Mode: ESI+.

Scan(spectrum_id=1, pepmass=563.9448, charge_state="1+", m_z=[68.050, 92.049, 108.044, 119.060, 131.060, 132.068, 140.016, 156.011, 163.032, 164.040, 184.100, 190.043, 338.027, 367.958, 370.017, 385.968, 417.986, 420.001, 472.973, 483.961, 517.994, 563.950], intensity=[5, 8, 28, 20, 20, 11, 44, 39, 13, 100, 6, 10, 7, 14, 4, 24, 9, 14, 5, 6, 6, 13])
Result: Formula: undetermined. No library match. Elutes at 4.4 min.

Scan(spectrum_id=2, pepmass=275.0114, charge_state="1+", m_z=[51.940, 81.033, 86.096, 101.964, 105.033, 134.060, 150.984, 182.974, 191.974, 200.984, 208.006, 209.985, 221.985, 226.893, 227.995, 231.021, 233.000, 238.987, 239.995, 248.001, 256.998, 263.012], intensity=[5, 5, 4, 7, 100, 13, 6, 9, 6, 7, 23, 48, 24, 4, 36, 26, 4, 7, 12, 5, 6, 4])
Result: Losses from the precursor: CO2 to 231.021. Formula: undetermined. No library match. Elutes at 4.5 min.

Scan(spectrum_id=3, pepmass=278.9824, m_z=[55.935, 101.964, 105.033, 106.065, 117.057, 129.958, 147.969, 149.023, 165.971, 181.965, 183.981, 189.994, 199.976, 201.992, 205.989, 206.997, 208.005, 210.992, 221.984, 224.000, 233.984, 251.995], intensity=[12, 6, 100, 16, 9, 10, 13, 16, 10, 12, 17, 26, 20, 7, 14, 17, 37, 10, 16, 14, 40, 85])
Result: Reads as iron adduct ion (FeC10H9NO5+). (p = 0.83). Elutes at 4.5 min.

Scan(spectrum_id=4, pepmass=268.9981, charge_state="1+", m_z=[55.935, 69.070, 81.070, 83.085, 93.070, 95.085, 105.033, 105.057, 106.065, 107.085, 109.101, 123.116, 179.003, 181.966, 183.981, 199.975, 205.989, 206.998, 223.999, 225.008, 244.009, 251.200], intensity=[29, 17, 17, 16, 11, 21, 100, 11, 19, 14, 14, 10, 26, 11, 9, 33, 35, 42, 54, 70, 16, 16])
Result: Losses from the precursor: CO2 to 225.008. Formula: undetermined. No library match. Elutes at 4.5 min.

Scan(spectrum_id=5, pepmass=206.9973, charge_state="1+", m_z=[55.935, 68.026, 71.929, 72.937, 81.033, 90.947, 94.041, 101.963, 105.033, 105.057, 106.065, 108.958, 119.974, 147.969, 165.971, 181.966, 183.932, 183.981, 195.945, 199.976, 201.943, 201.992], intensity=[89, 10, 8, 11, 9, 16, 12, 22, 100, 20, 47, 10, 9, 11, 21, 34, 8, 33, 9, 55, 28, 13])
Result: Reads as inorganic or metal-containing ion. (p = 0.80). Elutes at 4.5 min.

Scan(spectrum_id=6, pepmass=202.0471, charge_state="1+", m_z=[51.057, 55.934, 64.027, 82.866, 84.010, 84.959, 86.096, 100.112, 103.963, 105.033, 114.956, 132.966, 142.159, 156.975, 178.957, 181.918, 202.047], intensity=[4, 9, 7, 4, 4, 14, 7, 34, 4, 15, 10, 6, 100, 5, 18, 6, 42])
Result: Formula: undetermined. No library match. Elutes at 4.5 min.

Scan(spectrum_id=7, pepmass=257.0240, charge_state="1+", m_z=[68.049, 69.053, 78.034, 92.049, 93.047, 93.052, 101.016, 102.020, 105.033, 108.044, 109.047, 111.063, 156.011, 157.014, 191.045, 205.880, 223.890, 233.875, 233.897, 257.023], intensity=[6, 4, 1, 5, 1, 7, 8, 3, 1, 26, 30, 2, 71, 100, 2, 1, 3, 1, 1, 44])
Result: [M+H]+ of C9H9N3O2S2, probably Sulfathiazole, Nc1ccc(S(=O)(=O)Nc2nccs2)cc1. What was isolated is the M+1 isotope of that ion. (p = 0.88). Elutes at 4.5 min.

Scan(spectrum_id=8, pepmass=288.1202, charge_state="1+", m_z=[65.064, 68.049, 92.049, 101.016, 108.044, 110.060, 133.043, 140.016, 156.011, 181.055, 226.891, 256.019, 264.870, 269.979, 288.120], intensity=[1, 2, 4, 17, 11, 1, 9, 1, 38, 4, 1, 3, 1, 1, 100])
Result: Formula: undetermined. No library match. Elutes at 4.8 min.

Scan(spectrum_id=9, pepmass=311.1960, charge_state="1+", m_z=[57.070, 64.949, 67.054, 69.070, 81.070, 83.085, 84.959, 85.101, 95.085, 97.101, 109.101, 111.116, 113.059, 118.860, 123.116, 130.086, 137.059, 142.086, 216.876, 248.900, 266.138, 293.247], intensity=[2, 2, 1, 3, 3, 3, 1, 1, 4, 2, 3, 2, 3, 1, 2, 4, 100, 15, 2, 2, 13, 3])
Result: C16H27N2O4+; most likely C16H23NO4 as [M+NH4]+. No structure assigned. (p = 0.71). Elutes at 4.9 min.
Assigned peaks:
  130.086 C6H12NO2+
  137.059 C8H9O2+
  142.086 C7H12NO2+
  266.138 C14H20NO4+ loss of C2H7N

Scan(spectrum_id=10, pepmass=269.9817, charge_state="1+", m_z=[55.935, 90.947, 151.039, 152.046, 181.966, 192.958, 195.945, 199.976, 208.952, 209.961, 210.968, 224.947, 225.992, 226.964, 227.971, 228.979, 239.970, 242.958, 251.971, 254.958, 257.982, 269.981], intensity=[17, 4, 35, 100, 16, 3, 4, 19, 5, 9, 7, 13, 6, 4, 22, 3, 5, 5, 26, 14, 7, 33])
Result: Reads as inorganic or metal-containing ion. (p = 0.80). Elutes at 5.4 min.

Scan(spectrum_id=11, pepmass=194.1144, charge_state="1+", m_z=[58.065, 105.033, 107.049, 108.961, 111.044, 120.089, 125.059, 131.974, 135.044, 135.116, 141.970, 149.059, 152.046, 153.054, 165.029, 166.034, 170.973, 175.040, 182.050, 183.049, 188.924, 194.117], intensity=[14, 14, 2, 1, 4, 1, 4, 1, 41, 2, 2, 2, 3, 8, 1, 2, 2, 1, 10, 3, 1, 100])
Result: C11H16NO2+; most likely C11H15NO2 as [M+H]+. No structure assigned. (p = 0.79). Elutes at 5.4 min.
Ranked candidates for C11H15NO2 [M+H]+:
  Butyl 4-aminobenzoate, CCCCOC(=O)c1ccc(N)cc1, p=24%
  none of these, p=76%
Assigned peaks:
  58.065 C3H8N+
  105.033 C7H5O+ loss of C4H11NO
  111.044 C6H7O2+ loss of C5H9N
  125.059 C7H9O2+ loss of C4H7N
  135.044 C8H7O2+ loss of C3H9N
  135.116 C10H15+ loss of CHNO2
  194.117 C11H16NO2+ precursor

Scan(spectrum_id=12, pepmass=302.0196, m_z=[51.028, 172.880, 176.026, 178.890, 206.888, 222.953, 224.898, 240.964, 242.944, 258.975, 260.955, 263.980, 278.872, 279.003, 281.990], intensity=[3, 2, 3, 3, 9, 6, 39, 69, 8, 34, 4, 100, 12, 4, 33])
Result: Reads as inorganic or metal-containing ion. (p = 0.80). Elutes at 5.6 min.

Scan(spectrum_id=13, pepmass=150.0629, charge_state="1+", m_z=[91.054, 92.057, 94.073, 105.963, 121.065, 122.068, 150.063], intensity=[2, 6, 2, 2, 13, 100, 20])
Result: Losses from the precursor: CO to 122.068. Formula: undetermined. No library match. Elutes at 5.9 min.

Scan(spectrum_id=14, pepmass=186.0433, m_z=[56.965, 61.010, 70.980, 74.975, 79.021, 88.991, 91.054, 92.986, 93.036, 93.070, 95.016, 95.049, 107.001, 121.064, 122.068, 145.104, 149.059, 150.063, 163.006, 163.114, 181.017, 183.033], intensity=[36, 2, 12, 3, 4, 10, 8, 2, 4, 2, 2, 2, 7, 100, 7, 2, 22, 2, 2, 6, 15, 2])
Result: Formula: undetermined. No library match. Elutes at 5.9 min.

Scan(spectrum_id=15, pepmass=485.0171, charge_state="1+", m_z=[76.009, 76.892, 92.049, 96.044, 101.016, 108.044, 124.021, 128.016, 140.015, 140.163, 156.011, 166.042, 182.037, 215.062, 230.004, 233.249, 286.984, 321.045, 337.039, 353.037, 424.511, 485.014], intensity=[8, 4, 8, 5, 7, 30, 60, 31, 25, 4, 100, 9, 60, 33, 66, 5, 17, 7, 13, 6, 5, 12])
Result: Formula: undetermined. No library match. Elutes at 6.1 min.

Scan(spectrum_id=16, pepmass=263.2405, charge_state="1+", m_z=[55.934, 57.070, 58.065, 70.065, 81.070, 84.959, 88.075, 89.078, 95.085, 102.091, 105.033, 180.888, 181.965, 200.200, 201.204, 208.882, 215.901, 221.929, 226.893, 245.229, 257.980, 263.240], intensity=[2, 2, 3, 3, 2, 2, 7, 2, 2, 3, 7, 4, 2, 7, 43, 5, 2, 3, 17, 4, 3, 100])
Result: Ion formula probably C14H32NO3+. What was isolated is the M+1 isotope of that ion. Elutes at 6.3 min.

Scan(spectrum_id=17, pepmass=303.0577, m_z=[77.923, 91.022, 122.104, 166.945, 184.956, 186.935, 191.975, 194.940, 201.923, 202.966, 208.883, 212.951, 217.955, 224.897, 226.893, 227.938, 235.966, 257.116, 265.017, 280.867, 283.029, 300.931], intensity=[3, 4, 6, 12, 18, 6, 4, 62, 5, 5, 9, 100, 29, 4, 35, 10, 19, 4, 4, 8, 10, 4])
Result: Reads as inorganic or metal-containing ion. (p = 0.80). Elutes at 6.6 min.

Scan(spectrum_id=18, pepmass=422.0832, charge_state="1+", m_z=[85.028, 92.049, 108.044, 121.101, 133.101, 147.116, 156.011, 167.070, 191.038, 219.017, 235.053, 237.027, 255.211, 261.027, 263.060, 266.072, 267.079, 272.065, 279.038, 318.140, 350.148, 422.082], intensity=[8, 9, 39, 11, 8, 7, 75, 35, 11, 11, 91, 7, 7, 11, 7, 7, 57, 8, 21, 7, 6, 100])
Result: C18H20N3O5S2+; most likely C18H19N3O5S2 as [M+H]+. No structure assigned. Likely class: Benzene and substituted derivatives. (p = 0.73). Elutes at 6.8 min.
Assigned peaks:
  85.028 C4H5O2+
  92.049 C6H6N+
  108.044 C6H6NO+
  121.101 C9H13+
  133.101 C10H13+
  147.116 C11H15+
  156.011 C6H6NO2S+
  167.070 C9H11O3+
  219.017 C11H9NS2+•
  235.053 C11H11N2O2S+
  261.027 C13H11NOS2+•
  267.079 C12H15N2O3S+
  272.065 C13H10N3O4+
  279.038 C13H13NO2S2+•
  422.082 C18H20N3O5S2+ precursor

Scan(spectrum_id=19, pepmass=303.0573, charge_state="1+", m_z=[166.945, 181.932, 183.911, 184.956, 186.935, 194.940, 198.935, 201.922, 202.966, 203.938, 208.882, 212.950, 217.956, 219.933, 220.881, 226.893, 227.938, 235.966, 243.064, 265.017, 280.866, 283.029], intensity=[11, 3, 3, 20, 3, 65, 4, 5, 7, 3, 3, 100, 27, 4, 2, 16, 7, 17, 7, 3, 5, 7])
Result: Reads as inorganic or metal-containing ion. (p = 0.80). Elutes at 7.6 min.

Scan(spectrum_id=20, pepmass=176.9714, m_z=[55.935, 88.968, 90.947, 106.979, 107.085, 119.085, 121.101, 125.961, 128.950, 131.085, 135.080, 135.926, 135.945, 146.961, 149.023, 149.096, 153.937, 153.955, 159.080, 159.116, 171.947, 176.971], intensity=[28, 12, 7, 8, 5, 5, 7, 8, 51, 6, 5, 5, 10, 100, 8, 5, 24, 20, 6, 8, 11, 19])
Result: Reads as inorganic or metal-containing ion. (p = 0.80). Elutes at 7.6 min.

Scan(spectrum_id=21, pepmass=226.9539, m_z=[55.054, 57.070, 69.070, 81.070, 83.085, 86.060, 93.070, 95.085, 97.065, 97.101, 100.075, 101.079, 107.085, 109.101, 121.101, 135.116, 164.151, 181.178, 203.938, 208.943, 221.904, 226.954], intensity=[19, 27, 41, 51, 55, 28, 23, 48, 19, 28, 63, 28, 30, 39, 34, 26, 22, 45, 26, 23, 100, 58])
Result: Losses from the precursor: H2O to 208.943. Formula: undetermined. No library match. Elutes at 7.9 min.

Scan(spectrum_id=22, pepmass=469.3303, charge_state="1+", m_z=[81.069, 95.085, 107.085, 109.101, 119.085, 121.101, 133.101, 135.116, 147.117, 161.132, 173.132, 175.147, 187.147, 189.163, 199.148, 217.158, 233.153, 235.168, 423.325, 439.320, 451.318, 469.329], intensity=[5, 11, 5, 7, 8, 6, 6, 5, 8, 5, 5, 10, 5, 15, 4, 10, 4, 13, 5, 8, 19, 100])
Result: Composition C30H45O4+; not identified further. Likely class: Prenol lipids. (p = 1.00). Elutes at 7.9 min.
Assigned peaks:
  81.069 C6H9+
  95.085 C7H11+
  107.085 C8H11+
  109.101 C8H13+
  119.085 C9H11+
  121.101 C9H13+
  133.101 C10H13+
  135.116 C10H15+
  147.117 C11H15+
  161.132 C12H17+
  173.132 C13H17+
  175.147 C13H19+
  187.147 C14H19+
  189.163 C14H21+
  199.148 C15H19+
  217.158 C15H21O+
  233.153 C15H21O2+
  235.168 C15H23O2+
  423.325 C29H43O2+ loss of CH2O2
  439.320 C29H43O3+ loss of CH2O
  469.329 C30H45O4+ precursor

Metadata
Sample: run type: pooled QC; method: laboratory 16
Title: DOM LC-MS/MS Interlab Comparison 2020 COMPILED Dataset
